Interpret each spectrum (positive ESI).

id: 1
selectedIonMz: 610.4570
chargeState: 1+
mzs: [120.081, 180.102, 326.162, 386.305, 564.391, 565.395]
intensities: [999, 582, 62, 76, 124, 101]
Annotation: Ion formula probably C37H60N3O4+. (p = 0.57). Retention time: 429 s.
Peak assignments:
- 120.081 C8H10N+
- 180.102 C10H14NO2+

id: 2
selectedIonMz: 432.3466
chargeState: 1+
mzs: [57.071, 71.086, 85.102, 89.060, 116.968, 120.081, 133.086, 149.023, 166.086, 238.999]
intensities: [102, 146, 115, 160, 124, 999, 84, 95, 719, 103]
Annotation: Likely N-Stearoyl phenylalanine, CCCCCCCCCCCCCCCCCC(=O)NC(Cc1ccccc1)C(=O)O or a close isomer (C27H45NO3, [M+H]+). Likely class: Carboxylic acids and derivatives. (p = 0.86). Retention time: 429 s.
Peak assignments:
- 57.071 C4H9+
- 71.086 C5H11+
- 85.102 C6H13+
- 120.081 C8H10N+
- 149.023 C8H5O3+
- 166.086 C9H12NO2+
Chance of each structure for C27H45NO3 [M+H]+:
- N-Stearoyl phenylalanine, CCCCCCCCCCCCCCCCCC(=O)NC(Cc1ccccc1)C(=O)O 0.86
- other 0.14

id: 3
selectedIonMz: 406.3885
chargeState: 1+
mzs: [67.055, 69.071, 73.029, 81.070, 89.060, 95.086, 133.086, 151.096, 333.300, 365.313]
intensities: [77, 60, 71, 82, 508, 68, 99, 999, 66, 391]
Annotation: C23H52NO4+; most likely C23H48O4 as [M+NH4]+. No structure assigned. (p = 0.83). Retention time: 430 s.
Peak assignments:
- 67.055 C5H7+
- 69.071 C5H9+
- 73.029 C3H5O2+
- 81.070 C6H9+
- 95.086 C7H11+
- 151.096 C6H15O4+
- 333.300 C19H41O4+
Chance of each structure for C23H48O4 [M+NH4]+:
- 2-[2-(2-heptadecoxyethoxy)ethoxy]ethanol, CCCCCCCCCCCCCCCCCOCCOCCOCCO 0.48
- other 0.52

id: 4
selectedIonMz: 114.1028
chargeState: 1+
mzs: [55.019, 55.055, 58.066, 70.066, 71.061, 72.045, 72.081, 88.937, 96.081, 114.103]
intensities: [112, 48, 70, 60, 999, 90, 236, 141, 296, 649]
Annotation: C5H12N3+; most likely C5H11N3 as [M+H]+. No structure assigned. (p = 0.73). Retention time: 434 s.
Peak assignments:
- 55.055 C4H7+
- 58.066 C3H8N+
- 70.066 C4H8N+
- 71.061 C3H7N2+
- 72.081 C4H10N+
- 114.103 C5H12N3+ (precursor)

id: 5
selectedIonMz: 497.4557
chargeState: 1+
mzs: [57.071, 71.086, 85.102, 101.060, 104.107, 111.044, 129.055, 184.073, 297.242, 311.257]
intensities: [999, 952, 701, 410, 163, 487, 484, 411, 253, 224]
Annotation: By mass alone: 129.055 C6H9O3+, 111.044 C6H7O2+, 104.107 C5H14NO+, 101.060 C5H9O2+, 85.102 C6H13+, 71.086 C5H11+. Retention time: 434 s.

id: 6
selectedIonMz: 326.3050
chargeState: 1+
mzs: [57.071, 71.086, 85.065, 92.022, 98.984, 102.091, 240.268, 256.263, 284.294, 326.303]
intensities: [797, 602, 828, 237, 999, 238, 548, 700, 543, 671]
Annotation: The ion is C20H40NO2+. (p = 0.99). Retention time: 435 s.
Peak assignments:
- 57.071 C4H9+
- 71.086 C5H11+
- 85.065 C5H9O+
- 102.091 C5H12NO+
- 284.294 C18H38NO+
- 326.303 C20H40NO2+ (precursor)

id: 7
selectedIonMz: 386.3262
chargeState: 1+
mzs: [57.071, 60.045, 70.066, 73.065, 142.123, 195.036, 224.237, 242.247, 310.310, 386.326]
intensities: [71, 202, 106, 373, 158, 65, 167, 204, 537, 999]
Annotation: Ion formula probably C22H44NO4+. (p = 0.73). Retention time: 437 s.
Peak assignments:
- 57.071 C4H9+
- 60.045 C2H6NO+
- 70.066 C4H8N+
- 73.065 C4H9O+
- 142.123 C8H16NO+
- 224.237 C15H30N+
- 310.310 C20H40NO+
- 386.326 C22H44NO4+ (precursor)

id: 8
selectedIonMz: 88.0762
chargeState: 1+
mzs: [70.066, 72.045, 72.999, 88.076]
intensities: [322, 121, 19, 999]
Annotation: C4H10NO+; most likely C4H9NO as [M+H]+. No structure assigned. (p = 0.83). Retention time: 439 s.
Peak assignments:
- 70.066 C4H8N+
- 72.045 C3H6NO+
- 88.076 C4H10NO+ (precursor)

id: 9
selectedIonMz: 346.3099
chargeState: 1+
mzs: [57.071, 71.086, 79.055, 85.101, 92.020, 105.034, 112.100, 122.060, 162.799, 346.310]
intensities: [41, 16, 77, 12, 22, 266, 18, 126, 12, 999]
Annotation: [M+H]+ of C23H39NO; a weak lead is N-hexadecylbenzamide, CCCCCCCCCCCCCCCCNC(=O)c1ccccc1 or something close to it. Likely class: Benzene and substituted derivatives. (p = 0.70). Retention time: 440 s.
Peak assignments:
- 57.071 C4H9+
- 71.086 C5H11+
- 79.055 C6H7+
- 85.101 C6H13+
- 105.034 C7H5O+
- 122.060 C7H8NO+
- 346.310 C23H40NO+ (precursor)
Chance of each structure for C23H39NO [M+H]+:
- N-hexadecylbenzamide, CCCCCCCCCCCCCCCCNC(=O)c1ccccc1 0.70
- other 0.30

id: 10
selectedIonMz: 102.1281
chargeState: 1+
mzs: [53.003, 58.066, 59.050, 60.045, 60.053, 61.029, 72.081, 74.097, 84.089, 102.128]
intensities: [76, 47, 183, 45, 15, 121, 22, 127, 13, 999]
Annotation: Ion formula probably C6H16N+. Retention time: 441 s.

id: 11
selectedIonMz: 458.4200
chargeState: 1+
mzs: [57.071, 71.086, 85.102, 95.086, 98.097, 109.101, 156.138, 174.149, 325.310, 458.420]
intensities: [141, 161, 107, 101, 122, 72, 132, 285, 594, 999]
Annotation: The ion is C27H56NO4+. Likely class: Fatty Acyls. (p = 0.98). Retention time: 444 s.
Peak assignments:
- 57.071 C4H9+
- 71.086 C5H11+
- 85.102 C6H13+
- 95.086 C7H11+
- 98.097 C6H12N+
- 109.101 C8H13+
- 156.138 C9H18NO+
- 174.149 C9H20NO2+
- 458.420 C27H56NO4+ (precursor)

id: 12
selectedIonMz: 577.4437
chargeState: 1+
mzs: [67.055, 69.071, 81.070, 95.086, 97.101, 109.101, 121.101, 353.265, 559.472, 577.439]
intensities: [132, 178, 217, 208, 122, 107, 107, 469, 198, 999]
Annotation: By mass alone: 121.101 C9H13+, 109.101 C8H13+, 97.101 C7H13+, 95.086 C7H11+, 81.070 C6H9+, 69.071 C5H9+, 67.055 C5H7+. Retention time: 446 s.

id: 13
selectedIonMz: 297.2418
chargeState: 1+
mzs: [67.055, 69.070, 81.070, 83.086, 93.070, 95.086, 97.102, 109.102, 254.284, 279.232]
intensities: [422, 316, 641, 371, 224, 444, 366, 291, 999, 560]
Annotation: The ion is C18H33O3+. (p = 1.00). Retention time: 446 s.
Peak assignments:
- 67.055 C5H7+
- 69.070 C5H9+
- 81.070 C6H9+
- 83.086 C6H11+
- 93.070 C7H9+
- 95.086 C7H11+
- 97.102 C7H13+
- 109.102 C8H13+
- 279.232 C18H31O2+

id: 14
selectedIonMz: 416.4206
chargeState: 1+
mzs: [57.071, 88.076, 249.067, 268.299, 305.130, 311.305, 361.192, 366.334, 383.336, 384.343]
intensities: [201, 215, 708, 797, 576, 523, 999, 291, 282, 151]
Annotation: By mass alone: 88.076 C4H10NO+. Retention time: 447 s.

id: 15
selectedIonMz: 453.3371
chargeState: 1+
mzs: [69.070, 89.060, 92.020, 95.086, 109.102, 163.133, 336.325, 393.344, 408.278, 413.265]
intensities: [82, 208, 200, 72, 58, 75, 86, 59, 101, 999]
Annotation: By mass alone: 163.133 C8H19O3+, 109.102 C8H13+, 95.086 C7H11+, 89.060 C4H9O2+, 69.070 C5H9+. Retention time: 449 s.

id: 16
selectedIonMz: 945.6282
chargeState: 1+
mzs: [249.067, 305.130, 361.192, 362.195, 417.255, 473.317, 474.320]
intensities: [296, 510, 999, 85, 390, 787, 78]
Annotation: Ion formula probably C58H91O6P2+. This ion alone may not settle the call. (p = 0.68). Retention time: 451 s.
Peak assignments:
- 361.192 C14H35O6P2+
- 417.255 C18H43O6P2+
- 473.317 C22H51O6P2+

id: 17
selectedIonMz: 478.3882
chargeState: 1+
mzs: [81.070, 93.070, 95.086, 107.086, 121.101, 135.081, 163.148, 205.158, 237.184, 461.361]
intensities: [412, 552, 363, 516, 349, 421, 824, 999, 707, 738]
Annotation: Ion formula probably C29H52NO4+. (p = 0.52). Retention time: 454 s.
Peak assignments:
- 81.070 C6H9+
- 93.070 C7H9+
- 95.086 C7H11+
- 107.086 C8H11+
- 121.101 C9H13+
- 135.081 C9H11O+
- 163.148 C12H19+
- 205.158 C14H21O+

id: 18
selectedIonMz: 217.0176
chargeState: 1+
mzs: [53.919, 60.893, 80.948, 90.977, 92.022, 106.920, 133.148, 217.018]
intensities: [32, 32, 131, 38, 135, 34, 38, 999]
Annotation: Reads as inorganic or metal-containing ion. (p = 0.80). Retention time: 456 s.

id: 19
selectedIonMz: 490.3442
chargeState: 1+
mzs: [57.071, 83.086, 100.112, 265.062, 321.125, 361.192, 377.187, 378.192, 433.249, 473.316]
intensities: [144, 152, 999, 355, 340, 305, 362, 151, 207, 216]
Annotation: Ion formula probably C29H49NO3P+. This scan alone may not settle the call. Retention time: 458 s.

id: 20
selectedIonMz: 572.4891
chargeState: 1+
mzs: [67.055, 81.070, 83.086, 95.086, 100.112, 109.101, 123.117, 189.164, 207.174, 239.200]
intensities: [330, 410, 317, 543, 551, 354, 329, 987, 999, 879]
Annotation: By mass alone: 123.117 C9H15+, 109.101 C8H13+, 100.112 C6H14N+, 95.086 C7H11+, 83.086 C6H11+, 81.070 C6H9+, 67.055 C5H7+. Retention time: 459 s.

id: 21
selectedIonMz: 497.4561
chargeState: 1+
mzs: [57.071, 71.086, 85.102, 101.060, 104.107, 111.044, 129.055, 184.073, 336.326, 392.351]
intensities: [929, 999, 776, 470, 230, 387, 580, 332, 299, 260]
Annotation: By mass alone: 129.055 C6H9O3+, 111.044 C6H7O2+, 104.107 C5H14NO+, 101.060 C5H9O2+, 85.102 C6H13+, 71.086 C5H11+. Retention time: 460 s.

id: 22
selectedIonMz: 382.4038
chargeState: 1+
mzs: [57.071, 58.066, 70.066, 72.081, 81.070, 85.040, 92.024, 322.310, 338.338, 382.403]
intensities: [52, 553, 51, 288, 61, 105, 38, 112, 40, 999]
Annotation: Ion formula probably C25H52NO+. The call may need more than this one scan. (p = 0.55). Retention time: 464 s.
Peak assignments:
- 57.071 C4H9+
- 58.066 C3H8N+
- 70.066 C4H8N+
- 72.081 C4H10N+
- 81.070 C6H9+
- 382.403 C25H52NO+ (precursor)

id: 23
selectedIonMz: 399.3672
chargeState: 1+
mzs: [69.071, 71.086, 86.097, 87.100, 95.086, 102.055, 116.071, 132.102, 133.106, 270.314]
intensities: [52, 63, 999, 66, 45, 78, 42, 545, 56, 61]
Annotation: By mass alone: 132.102 C6H14NO2+, 102.055 C4H8NO2+, 86.097 C5H12N+, 71.086 C5H11+. Retention time: 465 s.

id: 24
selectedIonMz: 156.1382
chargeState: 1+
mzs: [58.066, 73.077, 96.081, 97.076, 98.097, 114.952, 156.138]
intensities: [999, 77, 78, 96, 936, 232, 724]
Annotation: Tentatively Triacetonamine, CC1(C)CC(=O)CC(C)(C)N1 (C9H17NO, [M+H]+). (p = 0.66). Retention time: 466 s.
Peak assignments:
- 58.066 C3H8N+
- 96.081 C6H10N+
- 98.097 C6H12N+
- 156.138 C9H18NO+ (precursor)
Chance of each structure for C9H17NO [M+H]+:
- Triacetonamine, CC1(C)CC(=O)CC(C)(C)N1 0.66
- other 0.34

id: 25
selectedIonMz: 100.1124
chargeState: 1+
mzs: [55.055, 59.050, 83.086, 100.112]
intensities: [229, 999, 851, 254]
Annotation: The ion is C6H14N+. (p = 0.97). Retention time: 466 s.
Peak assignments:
- 55.055 C4H7+
- 83.086 C6H11+
- 100.112 C6H14N+ (precursor)

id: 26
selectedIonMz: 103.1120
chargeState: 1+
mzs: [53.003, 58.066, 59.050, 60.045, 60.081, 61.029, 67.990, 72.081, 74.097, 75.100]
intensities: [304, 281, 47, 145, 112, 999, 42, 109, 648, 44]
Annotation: By mass alone: 74.097 C4H12N+, 72.081 C4H10N+. Retention time: 466 s.

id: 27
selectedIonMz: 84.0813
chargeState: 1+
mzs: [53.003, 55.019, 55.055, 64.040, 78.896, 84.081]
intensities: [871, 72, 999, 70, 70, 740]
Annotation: Ion formula probably C5H10N+. (p = 0.85). Retention time: 467 s.
Peak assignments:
- 55.055 C4H7+
- 84.081 C5H10N+ (precursor)

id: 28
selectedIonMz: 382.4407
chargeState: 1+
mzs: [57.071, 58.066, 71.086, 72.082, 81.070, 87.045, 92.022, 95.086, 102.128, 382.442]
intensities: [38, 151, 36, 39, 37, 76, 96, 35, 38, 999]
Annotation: Ion formula probably C26H56N+. This scan alone may not settle the call. Retention time: 469 s.

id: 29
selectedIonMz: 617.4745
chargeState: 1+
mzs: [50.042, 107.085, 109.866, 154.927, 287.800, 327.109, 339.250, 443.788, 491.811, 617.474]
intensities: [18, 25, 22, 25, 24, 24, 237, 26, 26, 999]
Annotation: Ion formula probably C36H66NaO6+. This scan alone may not settle the call. Retention time: 470 s.

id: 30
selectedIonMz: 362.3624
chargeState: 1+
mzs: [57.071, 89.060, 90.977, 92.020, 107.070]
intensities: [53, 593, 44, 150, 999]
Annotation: Ion formula probably C21H48NO3+. (p = 0.61). Retention time: 470 s.
Peak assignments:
- 57.071 C4H9+
- 107.070 C4H11O3+
Chance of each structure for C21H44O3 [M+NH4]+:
- 2-(2-heptadecoxyethoxy)ethanol, CCCCCCCCCCCCCCCCCOCCOCCO 0.17
- 1-[2-(2-ethoxyethoxy)ethoxy]pentadecane, CCCCCCCCCCCCCCCOCCOCCOCC 0.08
- 1-[2-(2-propoxyethoxy)ethoxy]tetradecane, CCCCCCCCCCCCCCOCCOCCOCCC 0.04
- other 0.71

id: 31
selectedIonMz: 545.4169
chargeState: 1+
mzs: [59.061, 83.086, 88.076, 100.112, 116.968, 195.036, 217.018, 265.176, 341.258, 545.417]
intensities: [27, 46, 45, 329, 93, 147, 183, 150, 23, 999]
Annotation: Ion formula probably C32H58NaO5+. This ion alone may not settle the call. Retention time: 470 s.

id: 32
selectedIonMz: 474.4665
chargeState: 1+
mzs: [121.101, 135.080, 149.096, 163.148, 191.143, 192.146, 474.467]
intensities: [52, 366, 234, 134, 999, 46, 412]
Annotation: By mass alone: 149.096 C10H13O+, 135.080 C9H11O+, 121.101 C9H13+. Retention time: 472 s.

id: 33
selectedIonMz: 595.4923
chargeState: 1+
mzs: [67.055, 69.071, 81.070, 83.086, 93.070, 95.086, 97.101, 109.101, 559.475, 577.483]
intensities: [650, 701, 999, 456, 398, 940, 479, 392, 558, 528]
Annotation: C36H67O6+; most likely C36H66O6 as [M+H]+. No structure assigned. (p = 0.87). Retention time: 473 s.
Peak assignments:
- 67.055 C5H7+
- 69.071 C5H9+
- 81.070 C6H9+
- 83.086 C6H11+
- 93.070 C7H9+
- 95.086 C7H11+
- 97.101 C7H13+
- 109.101 C8H13+
- 559.475 C36H63O4+
- 577.483 C36H65O5+

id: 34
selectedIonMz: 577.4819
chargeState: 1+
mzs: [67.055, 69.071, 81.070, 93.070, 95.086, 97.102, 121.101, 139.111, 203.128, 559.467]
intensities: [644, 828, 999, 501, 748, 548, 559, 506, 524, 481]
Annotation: Tentatively the lipid FA 36:3;O4 (C36H66O6, [M+H-H2O]+). (p = 0.65). Retention time: 473 s.
Peak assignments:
- 67.055 C5H7+
- 69.071 C5H9+
- 81.070 C6H9+
- 93.070 C7H9+
- 95.086 C7H11+
- 97.102 C7H13+
- 121.101 C9H13+
- 139.111 C9H15O+
- 203.128 C10H19O4+

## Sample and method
Species: Homo sapiens
Mass spectrometer: Q-Exactive MS
Study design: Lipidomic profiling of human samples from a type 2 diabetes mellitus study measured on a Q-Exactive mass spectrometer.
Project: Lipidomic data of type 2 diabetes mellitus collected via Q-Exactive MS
